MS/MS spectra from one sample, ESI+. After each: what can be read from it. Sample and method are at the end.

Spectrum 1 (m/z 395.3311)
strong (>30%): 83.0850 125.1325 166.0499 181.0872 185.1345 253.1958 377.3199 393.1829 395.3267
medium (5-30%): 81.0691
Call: Mass differences fit H2O to 377.3199. By mass alone: 125.1325 C9H17+, 83.0850 C6H11+, 81.0691 C6H9+. Eluted at 11.8 min.

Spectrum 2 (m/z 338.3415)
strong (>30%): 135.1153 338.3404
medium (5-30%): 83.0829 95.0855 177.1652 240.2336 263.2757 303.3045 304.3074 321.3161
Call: Tentative composition C22H44NO+. Eluted at 11.8 min.

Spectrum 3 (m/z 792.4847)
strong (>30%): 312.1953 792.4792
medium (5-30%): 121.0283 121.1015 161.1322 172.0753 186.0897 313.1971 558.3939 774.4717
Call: Mass differences fit H2O to 774.4717. By mass alone: 161.1322 C12H17+, 121.1015 C9H13+. Eluted at 11.8 min.

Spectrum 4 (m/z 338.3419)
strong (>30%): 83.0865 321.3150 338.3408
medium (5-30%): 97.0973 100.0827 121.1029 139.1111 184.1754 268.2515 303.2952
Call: Ion formula C22H44NO+; adduct and structure open. Eluted at 11.8 min.

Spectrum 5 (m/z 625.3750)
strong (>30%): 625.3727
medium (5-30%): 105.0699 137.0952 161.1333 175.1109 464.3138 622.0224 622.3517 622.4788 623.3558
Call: By mass alone: 161.1333 C12H17+, 105.0699 C8H9+. Eluted at 11.8 min.

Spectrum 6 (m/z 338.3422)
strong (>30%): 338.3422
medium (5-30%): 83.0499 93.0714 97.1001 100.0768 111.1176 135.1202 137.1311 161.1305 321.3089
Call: Tentative composition C22H44NO+. Eluted at 11.9 min.

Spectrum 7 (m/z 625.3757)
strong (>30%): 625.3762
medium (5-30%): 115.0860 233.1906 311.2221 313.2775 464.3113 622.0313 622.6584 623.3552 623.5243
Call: By mass alone: 115.0860 C5H11N2O+. Eluted at 11.9 min.

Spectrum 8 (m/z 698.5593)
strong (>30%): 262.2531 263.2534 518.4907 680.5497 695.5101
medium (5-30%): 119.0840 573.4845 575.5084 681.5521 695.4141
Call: C40H76NO8+; most likely C40H75NO8 as [M+H]+. No structure assigned. Eluted at 11.9 min.

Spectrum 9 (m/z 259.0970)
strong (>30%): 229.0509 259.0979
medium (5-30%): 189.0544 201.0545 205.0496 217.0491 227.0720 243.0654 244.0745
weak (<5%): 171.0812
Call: C15H15O4+; most likely C15H14O4 as [M+H]+. No structure assigned. Eluted at 11.9 min.

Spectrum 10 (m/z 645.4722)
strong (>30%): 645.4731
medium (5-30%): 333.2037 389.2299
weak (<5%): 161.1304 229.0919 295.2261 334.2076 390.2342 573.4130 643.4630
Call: Tentative composition C39H65O7+. Eluted at 11.9 min.
Assigned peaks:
- 295.2261 C18H31O3+
- 333.2037 C20H29O4+
- 389.2299 C23H33O5+
- 573.4130 C35H57O6+ (loss of C4H8O)
- 645.4731 precursor

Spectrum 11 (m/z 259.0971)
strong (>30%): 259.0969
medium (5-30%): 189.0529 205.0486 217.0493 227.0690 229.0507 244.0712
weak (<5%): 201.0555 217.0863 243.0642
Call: C15H15O4+; most likely C15H14O4 as [M+H]+. No structure assigned. Likely class: Coumarins and derivatives. Eluted at 11.9 min.
Assigned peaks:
- 201.0555 C12H9O3+ (loss of C3H6O)
- 205.0486 C11H9O4+ (loss of C4H6)
- 217.0493 C12H9O4+ (loss of C3H6)
- 217.0863 C13H13O3+ (loss of C2H2O)
- 227.0690 C14H11O3+ (loss of CH4O)
- 229.0507 C13H9O4+ (loss of C2H6)
- 243.0642 C14H11O4+ (loss of CH4)
- 244.0712 C14H12O4+•
- 259.0969 precursor
Candidates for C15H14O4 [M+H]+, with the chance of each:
- Xanthoxyletin, COc1c2c(cc3oc(=O)ccc13)OC(C)(C)C=C2, p=24%
- 5-Methoxyseselin, COc1cc2c(c3oc(=O)ccc13)C=CC(C)(C)O2, p=7%
- none of these, p=69%

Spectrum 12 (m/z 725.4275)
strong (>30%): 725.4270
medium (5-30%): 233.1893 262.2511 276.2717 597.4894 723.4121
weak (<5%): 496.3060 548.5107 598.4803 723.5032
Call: Tentative composition C42H61O10+. A better scan would help confirm this. Eluted at 12.0 min.

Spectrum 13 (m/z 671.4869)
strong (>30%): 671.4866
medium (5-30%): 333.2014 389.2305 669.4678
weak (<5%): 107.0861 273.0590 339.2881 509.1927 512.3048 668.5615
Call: By mass alone: 107.0861 C8H11+. Eluted at 12.0 min.

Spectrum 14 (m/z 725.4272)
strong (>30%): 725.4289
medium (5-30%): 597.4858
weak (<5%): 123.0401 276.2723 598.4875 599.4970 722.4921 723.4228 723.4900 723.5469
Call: Tentative composition C42H61O10+. A better scan would help confirm this. Eluted at 12.0 min.

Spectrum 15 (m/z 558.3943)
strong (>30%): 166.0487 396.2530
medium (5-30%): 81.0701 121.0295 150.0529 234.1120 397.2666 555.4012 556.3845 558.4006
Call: By mass alone: 81.0701 C6H9+. Eluted at 12.0 min.

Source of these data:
Organism: Citrus sinensis
Mass spectrometer: maXis 4G
Preparation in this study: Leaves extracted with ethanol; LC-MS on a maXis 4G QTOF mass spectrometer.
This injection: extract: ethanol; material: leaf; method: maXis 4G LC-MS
Dataset: UCR citrus survivor study orchard samples 2018
Repository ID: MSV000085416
